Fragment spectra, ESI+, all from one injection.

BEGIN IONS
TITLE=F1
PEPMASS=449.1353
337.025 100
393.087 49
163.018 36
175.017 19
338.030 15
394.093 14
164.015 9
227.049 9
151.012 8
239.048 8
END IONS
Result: Tentative formulas, best first: C21H25N2O7S+, score 0.11. It comes off at 6.4 min.

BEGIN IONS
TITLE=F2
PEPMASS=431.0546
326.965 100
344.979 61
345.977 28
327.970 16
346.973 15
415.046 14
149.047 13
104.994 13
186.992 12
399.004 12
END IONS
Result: Tentative formulas, best first: C16H19N2O8S2+, score 0.08. It comes off at 8.3 min.

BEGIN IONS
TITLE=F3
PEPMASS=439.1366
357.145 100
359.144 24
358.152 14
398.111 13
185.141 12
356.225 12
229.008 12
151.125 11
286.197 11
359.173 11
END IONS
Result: Precursor loses HPO3 to 359.173. Fragments with one fitting formula: 151.125 C9H15N2+. It comes off at 8.6 min.

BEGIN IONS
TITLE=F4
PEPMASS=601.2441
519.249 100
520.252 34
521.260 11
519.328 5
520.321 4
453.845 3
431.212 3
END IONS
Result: Tentative formulas, best first: C28H41O14+, score 0.16; C26H42NaO14+, score 0.16. It comes off at 10.0 min.

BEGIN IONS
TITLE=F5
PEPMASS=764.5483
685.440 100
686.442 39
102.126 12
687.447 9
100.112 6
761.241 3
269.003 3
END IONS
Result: Fragments with one fitting formula: 102.126 C6H16N+, 100.112 C6H14N+. It comes off at 10.5 min.

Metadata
MS platform: impact
Sample metadata: method: injection 10 uL; material: sea spray aerosol; extract: aerosol headspace collection
Data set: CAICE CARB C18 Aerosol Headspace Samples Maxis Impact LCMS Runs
